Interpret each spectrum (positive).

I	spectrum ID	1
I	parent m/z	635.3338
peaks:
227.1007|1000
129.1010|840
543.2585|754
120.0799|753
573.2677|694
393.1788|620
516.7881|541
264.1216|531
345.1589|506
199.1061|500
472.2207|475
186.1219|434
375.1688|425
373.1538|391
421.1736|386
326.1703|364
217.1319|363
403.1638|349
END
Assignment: No formula scored well. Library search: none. Eluted at 4.1 min.

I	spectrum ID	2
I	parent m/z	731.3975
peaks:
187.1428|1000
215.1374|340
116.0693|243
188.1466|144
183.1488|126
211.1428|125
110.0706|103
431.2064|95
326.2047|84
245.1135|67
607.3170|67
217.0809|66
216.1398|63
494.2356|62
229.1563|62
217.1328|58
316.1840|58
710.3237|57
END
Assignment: Fragments with one fitting formula: 116.0693 C5H10NO2+. No formula scored well. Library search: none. Eluted at 4.1 min.

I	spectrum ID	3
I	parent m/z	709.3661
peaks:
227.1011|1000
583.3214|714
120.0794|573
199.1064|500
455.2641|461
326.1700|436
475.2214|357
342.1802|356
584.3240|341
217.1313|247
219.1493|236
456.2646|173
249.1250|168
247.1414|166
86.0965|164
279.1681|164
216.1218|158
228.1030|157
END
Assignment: Fragments with one fitting formula: 86.0965 C5H12N+. Possible markers: 86.0965 (leucine or isoleucine immonium). No formula scored well. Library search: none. Eluted at 4.2 min.

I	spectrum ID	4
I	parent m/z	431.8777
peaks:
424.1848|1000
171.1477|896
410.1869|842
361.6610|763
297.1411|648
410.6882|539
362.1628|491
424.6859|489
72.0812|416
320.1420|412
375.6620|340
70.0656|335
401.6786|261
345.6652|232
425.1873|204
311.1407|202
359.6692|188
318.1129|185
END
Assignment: Fragments with one fitting formula: 72.0812 C4H10N+, 70.0656 C4H8N+. Possible markers: 70.0656 (proline immonium). No formula scored well. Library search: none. Eluted at 4.2 min.

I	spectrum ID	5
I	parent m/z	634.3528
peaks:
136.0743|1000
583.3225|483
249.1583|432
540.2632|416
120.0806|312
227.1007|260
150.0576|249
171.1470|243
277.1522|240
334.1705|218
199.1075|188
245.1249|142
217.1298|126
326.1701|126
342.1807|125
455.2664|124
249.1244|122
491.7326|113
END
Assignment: No formula scored well. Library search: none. Eluted at 4.2 min.

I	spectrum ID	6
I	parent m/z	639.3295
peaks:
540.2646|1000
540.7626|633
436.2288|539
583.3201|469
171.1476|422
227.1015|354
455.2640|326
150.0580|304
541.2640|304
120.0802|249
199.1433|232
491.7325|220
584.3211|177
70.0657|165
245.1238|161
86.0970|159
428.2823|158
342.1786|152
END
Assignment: Fragments with one fitting formula: 70.0657 C4H8N+. Possible markers: 70.0657 (proline immonium). No formula scored well. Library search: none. Eluted at 4.2 min.

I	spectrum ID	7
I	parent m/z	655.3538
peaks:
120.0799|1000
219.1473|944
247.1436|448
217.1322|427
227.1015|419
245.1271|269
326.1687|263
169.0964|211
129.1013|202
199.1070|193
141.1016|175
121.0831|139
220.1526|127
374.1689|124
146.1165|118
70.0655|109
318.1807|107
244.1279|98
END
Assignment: Fragments with one fitting formula: 70.0655 C4H8N+. No formula scored well. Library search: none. Eluted at 4.2 min.

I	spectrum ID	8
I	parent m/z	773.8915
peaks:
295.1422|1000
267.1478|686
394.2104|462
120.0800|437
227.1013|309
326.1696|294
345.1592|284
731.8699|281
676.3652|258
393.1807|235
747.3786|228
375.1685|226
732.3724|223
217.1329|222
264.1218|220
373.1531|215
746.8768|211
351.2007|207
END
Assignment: Losses from the precursor: HCN to 746.8768. No formula scored well. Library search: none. Eluted at 4.3 min.

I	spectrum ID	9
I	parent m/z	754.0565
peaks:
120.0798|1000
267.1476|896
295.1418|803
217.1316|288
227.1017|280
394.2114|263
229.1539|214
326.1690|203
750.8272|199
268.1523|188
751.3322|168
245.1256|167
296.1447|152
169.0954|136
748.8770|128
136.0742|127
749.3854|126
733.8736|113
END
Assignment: No formula scored well. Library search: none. Eluted at 4.3 min.

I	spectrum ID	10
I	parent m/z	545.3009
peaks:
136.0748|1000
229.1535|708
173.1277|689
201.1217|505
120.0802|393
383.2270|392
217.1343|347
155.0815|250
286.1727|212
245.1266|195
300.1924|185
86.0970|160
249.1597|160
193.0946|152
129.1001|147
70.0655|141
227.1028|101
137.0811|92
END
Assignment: Fragments with one fitting formula: 86.0970 C5H12N+, 70.0655 C4H8N+. Possible markers: 86.0970 (leucine or isoleucine immonium). No formula scored well. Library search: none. Eluted at 4.3 min.

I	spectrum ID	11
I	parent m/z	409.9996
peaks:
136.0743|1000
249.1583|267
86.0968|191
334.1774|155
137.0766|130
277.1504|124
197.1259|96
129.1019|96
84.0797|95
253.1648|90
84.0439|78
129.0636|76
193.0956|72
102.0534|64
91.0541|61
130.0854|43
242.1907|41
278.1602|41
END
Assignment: Fragments with one fitting formula: 102.0534 C4H8NO2+, 91.0541 C7H7+, 86.0968 C5H12N+, 84.0797 C5H10N+, 84.0439 C4H6NO+. Possible markers: 86.0968 (leucine or isoleucine immonium). No formula scored well. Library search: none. Eluted at 4.3 min.

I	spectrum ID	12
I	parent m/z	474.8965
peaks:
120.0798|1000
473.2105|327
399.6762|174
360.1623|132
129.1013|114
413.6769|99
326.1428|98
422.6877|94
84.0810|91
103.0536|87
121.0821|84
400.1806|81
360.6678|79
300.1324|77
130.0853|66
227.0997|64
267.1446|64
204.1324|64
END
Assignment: Fragments with one fitting formula: 103.0536 C8H7+, 84.0810 C5H10N+. No formula scored well. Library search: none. Eluted at 4.3 min.

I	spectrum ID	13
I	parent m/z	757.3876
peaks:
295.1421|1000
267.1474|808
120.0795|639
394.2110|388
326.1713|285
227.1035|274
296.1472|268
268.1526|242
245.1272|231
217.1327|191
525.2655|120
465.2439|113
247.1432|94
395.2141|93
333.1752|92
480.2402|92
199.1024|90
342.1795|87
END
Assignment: No formula scored well. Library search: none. Eluted at 4.3 min.

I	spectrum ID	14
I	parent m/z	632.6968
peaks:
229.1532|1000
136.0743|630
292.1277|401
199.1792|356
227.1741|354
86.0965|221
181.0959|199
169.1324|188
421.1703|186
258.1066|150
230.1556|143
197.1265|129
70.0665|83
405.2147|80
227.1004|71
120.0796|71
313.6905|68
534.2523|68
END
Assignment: Fragments with one fitting formula: 86.0965 C5H12N+. Possible markers: 86.0965 (leucine or isoleucine immonium). No formula scored well. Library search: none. Eluted at 4.4 min.

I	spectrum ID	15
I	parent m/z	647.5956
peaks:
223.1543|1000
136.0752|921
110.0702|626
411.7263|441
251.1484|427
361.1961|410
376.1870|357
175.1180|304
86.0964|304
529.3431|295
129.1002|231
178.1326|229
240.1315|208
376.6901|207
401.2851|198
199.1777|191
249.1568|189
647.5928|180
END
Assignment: Fragments with one fitting formula: 136.0752 C8H10NO+, 110.0702 C5H8N3+, 86.0964 C5H12N+. Possible markers: 136.0752 (tyrosine immonium), 110.0702 (histidine immonium), 86.0964 (leucine or isoleucine immonium). No formula scored well. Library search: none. Eluted at 4.4 min.

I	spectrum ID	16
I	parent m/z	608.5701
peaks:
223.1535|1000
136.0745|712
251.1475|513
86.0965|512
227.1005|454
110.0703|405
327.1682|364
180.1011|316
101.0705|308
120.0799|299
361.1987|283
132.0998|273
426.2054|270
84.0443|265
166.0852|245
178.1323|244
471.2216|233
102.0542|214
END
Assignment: Fragments with one fitting formula: 110.0703 C5H8N3+, 102.0542 C4H8NO2+, 101.0705 C4H9N2O+, 86.0965 C5H12N+, 84.0443 C4H6NO+. Possible markers: 110.0703 (histidine immonium), 86.0965 (leucine or isoleucine immonium), 84.0443 (glutamate or glutamine fragment). No formula scored well. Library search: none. Eluted at 4.4 min.

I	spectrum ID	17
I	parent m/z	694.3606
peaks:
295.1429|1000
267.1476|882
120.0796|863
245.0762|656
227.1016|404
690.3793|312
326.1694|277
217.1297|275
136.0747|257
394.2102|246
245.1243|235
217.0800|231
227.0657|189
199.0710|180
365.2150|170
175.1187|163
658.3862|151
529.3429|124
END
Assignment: No formula scored well. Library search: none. Eluted at 4.4 min.

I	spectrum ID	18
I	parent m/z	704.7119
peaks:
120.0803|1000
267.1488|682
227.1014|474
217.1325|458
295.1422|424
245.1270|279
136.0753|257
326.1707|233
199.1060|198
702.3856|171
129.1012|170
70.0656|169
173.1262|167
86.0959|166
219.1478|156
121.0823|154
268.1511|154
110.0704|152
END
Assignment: Fragments with one fitting formula: 136.0753 C8H10NO+, 110.0704 C5H8N3+, 86.0959 C5H12N+, 70.0656 C4H8N+. Possible markers: 136.0753 (tyrosine immonium), 110.0704 (histidine immonium), 86.0959 (leucine or isoleucine immonium). No formula scored well. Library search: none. Eluted at 4.5 min.

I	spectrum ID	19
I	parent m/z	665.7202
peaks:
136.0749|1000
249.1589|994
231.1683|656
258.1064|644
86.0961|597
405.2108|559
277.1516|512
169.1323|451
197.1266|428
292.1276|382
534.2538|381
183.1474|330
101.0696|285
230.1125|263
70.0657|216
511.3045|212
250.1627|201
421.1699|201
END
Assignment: Fragments with one fitting formula: 101.0696 C4H9N2O+, 86.0961 C5H12N+, 70.0657 C4H8N+. Possible markers: 86.0961 (leucine or isoleucine immonium), 70.0657 (proline immonium). No formula scored well. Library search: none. Eluted at 4.5 min.

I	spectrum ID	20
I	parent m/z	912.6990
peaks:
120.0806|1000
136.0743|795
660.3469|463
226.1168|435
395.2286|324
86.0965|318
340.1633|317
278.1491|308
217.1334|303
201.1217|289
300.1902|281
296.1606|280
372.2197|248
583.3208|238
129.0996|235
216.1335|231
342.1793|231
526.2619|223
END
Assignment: Fragments with one fitting formula: 86.0965 C5H12N+. Possible markers: 86.0965 (leucine or isoleucine immonium). No formula scored well. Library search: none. Eluted at 4.5 min.

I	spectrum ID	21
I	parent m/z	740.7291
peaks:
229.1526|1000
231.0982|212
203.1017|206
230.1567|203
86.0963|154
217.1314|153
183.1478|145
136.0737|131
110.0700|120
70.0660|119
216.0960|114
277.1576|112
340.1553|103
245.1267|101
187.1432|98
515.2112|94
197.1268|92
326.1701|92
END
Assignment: Fragments with one fitting formula: 110.0700 C5H8N3+, 86.0963 C5H12N+. Possible markers: 86.0963 (leucine or isoleucine immonium). No formula scored well. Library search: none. Eluted at 4.5 min.

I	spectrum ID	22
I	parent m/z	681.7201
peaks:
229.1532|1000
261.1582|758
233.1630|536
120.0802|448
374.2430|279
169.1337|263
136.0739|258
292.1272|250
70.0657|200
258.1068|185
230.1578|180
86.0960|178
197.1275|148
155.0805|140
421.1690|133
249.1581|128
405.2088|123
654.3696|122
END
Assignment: Fragments with one fitting formula: 169.1337 C9H17N2O+, 86.0960 C5H12N+, 70.0657 C4H8N+. Possible markers: 86.0960 (leucine or isoleucine immonium), 70.0657 (proline immonium). No formula scored well. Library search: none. Eluted at 4.6 min.

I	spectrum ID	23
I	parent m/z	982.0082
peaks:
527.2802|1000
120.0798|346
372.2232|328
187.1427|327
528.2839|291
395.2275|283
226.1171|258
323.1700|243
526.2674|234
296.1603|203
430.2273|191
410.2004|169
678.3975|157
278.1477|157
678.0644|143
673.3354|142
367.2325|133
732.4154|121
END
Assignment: No formula scored well. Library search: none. Eluted at 4.6 min.

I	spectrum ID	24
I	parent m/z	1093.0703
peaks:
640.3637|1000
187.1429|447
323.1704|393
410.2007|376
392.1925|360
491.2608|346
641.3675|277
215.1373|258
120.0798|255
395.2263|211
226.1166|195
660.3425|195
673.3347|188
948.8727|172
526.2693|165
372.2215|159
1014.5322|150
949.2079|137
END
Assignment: No formula scored well. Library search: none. Eluted at 4.6 min.

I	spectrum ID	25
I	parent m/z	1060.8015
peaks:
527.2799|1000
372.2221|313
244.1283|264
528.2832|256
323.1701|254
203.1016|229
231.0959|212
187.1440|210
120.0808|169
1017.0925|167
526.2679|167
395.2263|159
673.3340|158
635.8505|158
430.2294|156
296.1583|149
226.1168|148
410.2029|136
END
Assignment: No formula scored well. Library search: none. Eluted at 4.7 min.

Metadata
Species: Mus musculus
MS platform: impact
Study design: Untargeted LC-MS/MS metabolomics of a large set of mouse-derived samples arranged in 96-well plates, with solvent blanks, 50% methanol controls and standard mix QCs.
Preparation in this study: C18 reversed-phase UHPLC, Bruker Maxis Impact QTOF, positive polarity data-dependent MS/MS; 5 µL injection; samples in 96-well plates.
Method: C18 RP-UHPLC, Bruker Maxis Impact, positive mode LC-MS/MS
